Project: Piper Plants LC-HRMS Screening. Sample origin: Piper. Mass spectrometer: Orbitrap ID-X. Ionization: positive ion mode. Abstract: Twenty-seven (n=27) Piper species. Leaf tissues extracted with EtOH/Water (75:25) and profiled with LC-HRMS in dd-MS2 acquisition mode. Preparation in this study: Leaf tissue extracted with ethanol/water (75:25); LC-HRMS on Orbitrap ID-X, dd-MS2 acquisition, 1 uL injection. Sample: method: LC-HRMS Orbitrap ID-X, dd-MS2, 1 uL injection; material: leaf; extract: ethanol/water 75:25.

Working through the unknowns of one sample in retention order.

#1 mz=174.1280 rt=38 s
55.9343:100 56.9348:37 57.0698:9[C4H9+ (C8H7N lost)] 72.9370:27 73.9373:14 73.9448:9 82.0649:12[C5H8N+ (C7H8 lost)] 90.9474:22 91.0541:17[C7H7+ (C5H9N lost)] 91.9481:8 106.0650:20[C7H8N+ (C5H8 lost)] 107.9501:7 117.0572:8 118.0652:42[C8H8N+ (C4H8 lost)] 129.9520:5 130.0655:9[C9H8N+ (C3H8 lost)] 131.0736:8 132.0808:60[C9H10N+ (C3H6 lost)] 144.0809:22[C10H10N+ (C2H6 lost)] 145.0890:15[C10H11N+•] 158.0963:11[C11H12N+ (CH4 lost)] 159.1049:13[C11H13N+•] 174.1283:21[C12H16N+ (precursor)]
Annotation: Ion C12H16N+, likely [M+H]+ of C12H15N; structure open.
Ranked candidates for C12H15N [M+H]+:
- 2,2,4-Trimethyl-1,2-dihydroquinoline, CC1=CC(C)(C)Nc2ccccc21 45%
- 2,2,3-trimethyl-1H-quinoline, CC1=Cc2ccccc2NC1(C)C 6%
- not listed 49%

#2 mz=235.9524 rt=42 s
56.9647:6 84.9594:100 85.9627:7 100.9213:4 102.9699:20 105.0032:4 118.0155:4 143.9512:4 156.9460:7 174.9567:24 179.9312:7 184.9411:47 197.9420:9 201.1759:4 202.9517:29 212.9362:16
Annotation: Likely inorganic or metal-containing ion.

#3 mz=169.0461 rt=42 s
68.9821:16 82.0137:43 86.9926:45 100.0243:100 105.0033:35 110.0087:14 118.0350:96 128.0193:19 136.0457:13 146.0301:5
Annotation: Likely magnesium adduct ion: MgC5H9N2O3+.

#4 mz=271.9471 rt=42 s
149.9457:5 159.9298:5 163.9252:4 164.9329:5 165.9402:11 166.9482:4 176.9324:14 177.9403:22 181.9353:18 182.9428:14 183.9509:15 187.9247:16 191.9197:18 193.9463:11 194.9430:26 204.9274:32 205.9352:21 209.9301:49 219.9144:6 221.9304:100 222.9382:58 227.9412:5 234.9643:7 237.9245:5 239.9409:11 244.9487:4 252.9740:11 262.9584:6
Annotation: Likely inorganic or metal-containing ion.

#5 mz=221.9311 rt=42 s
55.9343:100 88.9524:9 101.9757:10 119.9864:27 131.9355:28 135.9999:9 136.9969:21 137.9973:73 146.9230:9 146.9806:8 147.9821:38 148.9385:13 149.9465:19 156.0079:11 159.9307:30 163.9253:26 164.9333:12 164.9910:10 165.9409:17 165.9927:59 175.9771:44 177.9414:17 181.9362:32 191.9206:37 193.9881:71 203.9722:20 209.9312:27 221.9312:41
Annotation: Likely inorganic or metal-containing ion.

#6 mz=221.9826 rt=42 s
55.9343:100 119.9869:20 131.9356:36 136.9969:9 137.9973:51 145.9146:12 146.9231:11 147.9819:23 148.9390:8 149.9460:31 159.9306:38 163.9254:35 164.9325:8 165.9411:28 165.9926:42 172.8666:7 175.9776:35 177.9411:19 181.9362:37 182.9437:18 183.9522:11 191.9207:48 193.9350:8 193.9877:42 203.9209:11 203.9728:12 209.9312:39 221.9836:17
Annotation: Likely inorganic or metal-containing ion.

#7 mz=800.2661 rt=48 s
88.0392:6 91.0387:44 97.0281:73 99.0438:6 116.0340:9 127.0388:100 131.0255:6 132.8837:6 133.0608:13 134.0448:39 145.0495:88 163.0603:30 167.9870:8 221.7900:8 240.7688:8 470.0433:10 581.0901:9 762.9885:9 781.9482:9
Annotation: Small ions: 163.0603 C6H11O5+, 145.0495 C6H9O4+, 127.0388 C6H7O3+, 116.0340 C4H6NO3+, 99.0438 C5H7O2+, 97.0281 C5H5O2+, 91.0387 C3H7O3+, 88.0392 C3H6NO2+. Possible markers: 163.0603 (hexose oxonium).

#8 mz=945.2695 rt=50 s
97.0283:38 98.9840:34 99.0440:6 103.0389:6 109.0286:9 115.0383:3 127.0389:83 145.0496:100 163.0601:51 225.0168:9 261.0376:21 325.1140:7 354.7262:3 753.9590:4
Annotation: Small ions: 163.0601 C6H11O5+, 145.0496 C6H9O4+, 127.0389 C6H7O3+, 109.0286 C6H5O2+, 103.0389 C4H7O3+, 99.0440 C5H7O2+, 97.0283 C5H5O2+. Possible markers: 163.0601 (hexose oxonium).

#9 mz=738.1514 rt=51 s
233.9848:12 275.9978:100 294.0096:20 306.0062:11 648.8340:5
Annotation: Candidate ion formulas, none certain: C31H32NO20+ 0.52. Assuming C31H32NO20+: main product ions: 294.0096 C8H8NO11+, 275.9978 C8H6NO10+.

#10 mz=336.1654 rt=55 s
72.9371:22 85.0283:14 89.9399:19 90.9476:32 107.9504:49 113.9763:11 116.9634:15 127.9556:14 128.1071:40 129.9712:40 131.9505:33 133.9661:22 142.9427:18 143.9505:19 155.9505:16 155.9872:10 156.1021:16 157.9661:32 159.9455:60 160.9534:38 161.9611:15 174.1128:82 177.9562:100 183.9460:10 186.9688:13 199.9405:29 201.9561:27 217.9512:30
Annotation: Mass differences fit C6H10O5 to 174.1128, C6H12O6 to 156.1021. Small ions: 174.1128 C8H16NO3+, 156.1021 C8H14NO2+, 128.1071 C7H14NO+, 85.0283 C4H5O2+.

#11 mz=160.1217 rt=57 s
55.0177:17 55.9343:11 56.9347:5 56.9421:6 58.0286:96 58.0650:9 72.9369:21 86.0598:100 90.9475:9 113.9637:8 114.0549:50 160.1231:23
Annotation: Small ions: 86.0598 C4H8NO+.

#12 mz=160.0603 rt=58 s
55.0177:19[C3H3O+ (C3H7NO3 lost)] 55.9342:16 56.9346:7 56.9420:8 58.0286:99[C2H4NO+ (C4H6O3 lost)] 58.0649:9[C3H8N+ (C3H2O4 lost)] 68.0492:5[C4H6N+ (C2H4O4 lost)] 72.9369:25 86.0598:100[C4H8NO+ (C2H2O3 lost)] 90.9474:12 113.9635:9 114.0548:51[C5H8NO2+ (CH2O2 lost)]
Annotation: Ion C6H10NO4+, likely [M+H]+ of C6H9NO4; structure open.
Ranked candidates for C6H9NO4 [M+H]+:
- N-methyl-2-oxoglutaramic acid, CNC(=O)CCC(=O)C(=O)O 45%
- CNC(=O)C(=O)CCC(=O)O (in silico) 3%
- not listed 52%

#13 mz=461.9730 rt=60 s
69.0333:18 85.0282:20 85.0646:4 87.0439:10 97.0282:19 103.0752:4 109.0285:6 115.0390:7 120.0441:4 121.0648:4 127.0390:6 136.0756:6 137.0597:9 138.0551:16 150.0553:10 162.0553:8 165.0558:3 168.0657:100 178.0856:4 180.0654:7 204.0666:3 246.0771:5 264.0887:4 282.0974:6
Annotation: Likely inorganic or metal-containing ion. This scan alone may not settle the call.

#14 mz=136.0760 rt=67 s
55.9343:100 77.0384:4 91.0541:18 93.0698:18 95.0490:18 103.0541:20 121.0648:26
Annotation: Best ion formula, uncertain: C8H10NO+. Much of the strong signal is not assigned to this ion.

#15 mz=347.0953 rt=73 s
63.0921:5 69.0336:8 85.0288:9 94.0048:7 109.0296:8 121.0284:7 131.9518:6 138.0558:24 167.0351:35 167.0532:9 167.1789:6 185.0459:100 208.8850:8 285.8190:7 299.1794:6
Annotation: Small ions: 85.0288 C4H5O2+, 69.0336 C4H5O+.
